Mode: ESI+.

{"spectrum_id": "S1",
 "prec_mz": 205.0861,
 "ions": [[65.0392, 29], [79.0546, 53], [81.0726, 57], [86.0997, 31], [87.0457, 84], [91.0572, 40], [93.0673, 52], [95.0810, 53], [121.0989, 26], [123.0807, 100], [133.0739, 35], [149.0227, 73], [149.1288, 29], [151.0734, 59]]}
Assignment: Ion formula probably C12H13O3+. Some main peaks are unassigned, so the spectrum may be mixed. Eluted at 5.0 min.

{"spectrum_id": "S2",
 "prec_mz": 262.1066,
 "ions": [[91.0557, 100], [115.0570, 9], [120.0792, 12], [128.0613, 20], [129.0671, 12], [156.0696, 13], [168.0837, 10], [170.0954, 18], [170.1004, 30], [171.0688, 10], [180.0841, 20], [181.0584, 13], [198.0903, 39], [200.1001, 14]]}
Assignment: Ion C14H16NO4+, likely [M+H]+ of C14H15NO4; structure open. Eluted at 5.1 min.

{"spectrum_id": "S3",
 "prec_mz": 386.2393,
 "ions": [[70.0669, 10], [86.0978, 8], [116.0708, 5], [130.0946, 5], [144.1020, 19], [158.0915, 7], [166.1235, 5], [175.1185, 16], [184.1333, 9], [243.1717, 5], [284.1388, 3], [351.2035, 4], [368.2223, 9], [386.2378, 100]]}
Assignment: Precursor loses H2O + NH3 to 351.2035. Small ions: 166.1235 C10H16NO+, 116.0708 C5H10NO2+. No formula scored well. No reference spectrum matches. Eluted at 5.1 min.

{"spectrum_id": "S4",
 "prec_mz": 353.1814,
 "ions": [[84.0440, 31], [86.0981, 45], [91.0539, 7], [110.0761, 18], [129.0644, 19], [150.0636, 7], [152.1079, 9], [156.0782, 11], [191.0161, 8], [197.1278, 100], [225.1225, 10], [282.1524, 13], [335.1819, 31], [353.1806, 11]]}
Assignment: Small ions: 152.1079 C9H14NO+, 91.0539 C7H7+, 84.0440 C4H6NO+. No formula scored well. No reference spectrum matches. Eluted at 5.1 min.

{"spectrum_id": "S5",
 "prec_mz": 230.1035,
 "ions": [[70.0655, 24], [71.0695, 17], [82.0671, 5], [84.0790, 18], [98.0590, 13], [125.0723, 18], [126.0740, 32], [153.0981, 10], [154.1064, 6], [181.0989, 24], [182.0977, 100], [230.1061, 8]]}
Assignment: Composition C10H17N2O2S+; not identified further. The selected precursor is its M+1 isotope peak. Eluted at 5.1 min.

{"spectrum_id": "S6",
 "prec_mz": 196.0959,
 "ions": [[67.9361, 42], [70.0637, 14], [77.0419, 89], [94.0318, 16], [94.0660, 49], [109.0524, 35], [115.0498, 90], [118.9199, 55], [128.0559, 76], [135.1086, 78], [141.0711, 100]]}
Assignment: Small ions: 94.0660 C6H8N+. No formula scored well. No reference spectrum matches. Eluted at 5.1 min.

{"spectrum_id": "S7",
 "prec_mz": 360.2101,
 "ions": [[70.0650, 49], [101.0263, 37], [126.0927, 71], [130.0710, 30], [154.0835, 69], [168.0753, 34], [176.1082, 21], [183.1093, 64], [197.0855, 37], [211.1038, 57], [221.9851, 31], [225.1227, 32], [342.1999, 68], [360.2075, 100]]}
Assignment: Precursor loses H2O to 342.1999. Small ions: 70.0650 C4H8N+. No formula scored well. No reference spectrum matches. Eluted at 5.2 min.

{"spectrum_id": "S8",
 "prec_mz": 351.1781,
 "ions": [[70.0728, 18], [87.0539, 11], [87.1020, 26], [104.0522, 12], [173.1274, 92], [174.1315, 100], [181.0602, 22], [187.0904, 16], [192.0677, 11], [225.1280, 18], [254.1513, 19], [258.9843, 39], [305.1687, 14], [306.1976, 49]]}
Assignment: Ion C14H28N3O5S+, likely [M+H]+ of C14H27N3O5S; structure open. The selected precursor is its M+1 isotope peak. Eluted at 5.2 min.

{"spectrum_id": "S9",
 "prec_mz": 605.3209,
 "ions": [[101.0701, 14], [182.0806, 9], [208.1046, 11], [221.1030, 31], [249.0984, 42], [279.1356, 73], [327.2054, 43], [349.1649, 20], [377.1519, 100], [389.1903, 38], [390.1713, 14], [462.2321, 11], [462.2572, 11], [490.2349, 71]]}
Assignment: Small ions: 101.0701 C4H9N2O+. No formula scored well. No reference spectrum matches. Eluted at 5.2 min.

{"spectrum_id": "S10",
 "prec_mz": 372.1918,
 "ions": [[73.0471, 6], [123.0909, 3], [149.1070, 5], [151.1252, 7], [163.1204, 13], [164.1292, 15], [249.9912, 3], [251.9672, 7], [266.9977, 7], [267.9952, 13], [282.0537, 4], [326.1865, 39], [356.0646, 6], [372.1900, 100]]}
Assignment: Ion formula probably C20H26N3O4+. Eluted at 5.2 min.
Annotated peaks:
- 123.0909 C7H11N2+
- 149.1070 C9H13N2+
- 164.1292 C7H18NO3+
- 326.1865 C19H24N3O2+ (loss of CH2O2)
- 372.1900 C20H26N3O4+ precursor

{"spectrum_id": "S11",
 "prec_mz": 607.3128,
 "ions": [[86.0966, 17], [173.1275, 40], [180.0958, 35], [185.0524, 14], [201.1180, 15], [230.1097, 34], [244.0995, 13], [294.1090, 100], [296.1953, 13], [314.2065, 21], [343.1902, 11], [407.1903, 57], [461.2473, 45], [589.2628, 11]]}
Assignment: Small ions: 86.0966 C5H12N+. No formula scored well. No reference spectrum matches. Eluted at 5.2 min.

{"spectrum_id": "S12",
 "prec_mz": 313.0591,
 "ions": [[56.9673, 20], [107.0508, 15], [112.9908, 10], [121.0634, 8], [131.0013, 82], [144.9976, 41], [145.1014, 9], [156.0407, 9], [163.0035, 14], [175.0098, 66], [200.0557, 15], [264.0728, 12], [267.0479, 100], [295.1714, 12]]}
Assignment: No formula scored well. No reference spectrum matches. Eluted at 5.2 min.

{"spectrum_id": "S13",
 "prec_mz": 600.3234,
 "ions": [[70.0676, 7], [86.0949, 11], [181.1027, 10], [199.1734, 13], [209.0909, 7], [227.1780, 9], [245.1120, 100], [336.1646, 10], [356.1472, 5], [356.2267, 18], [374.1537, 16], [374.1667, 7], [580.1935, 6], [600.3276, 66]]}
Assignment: Ion C27H46N5O10+, likely [M+H]+ of C27H45N5O10; structure open. Eluted at 5.2 min.
Annotated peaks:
- 181.1027 C14H13+
- 356.1472 C15H22N3O7+
- 356.2267 C15H34NO8+
- 374.1667 C14H24N5O7+
- 600.3276 C27H46N5O10+ precursor
Ranked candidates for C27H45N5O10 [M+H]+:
- 0.14 CCC(C)C(N)C(=O)NC(C(=O)NC(CCC(=O)O)C(=O)N1CCCC1C(=O)NC(CCC(=O)O)C(=O)O)C(C)CC (in silico)
- 0.86 other

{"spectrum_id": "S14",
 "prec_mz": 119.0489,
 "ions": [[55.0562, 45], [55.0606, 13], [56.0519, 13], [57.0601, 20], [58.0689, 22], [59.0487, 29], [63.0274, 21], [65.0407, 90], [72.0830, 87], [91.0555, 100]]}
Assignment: Ion formula probably C8H7O+. Some main peaks are unassigned, so the spectrum may be mixed. Eluted at 5.2 min.

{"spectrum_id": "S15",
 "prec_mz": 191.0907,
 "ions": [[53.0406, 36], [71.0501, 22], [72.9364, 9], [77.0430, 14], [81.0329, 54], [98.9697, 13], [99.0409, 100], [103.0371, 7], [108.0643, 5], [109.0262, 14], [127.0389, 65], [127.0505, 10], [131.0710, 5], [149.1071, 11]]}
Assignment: Ion formula probably C8H15O5+. The call may need more than this one scan. Eluted at 5.2 min.

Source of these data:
Source given for the study: vinegar
Mass spectrometer: Agilent 5977B,  TripleTOF5600
Material: commercial vinegar
Study: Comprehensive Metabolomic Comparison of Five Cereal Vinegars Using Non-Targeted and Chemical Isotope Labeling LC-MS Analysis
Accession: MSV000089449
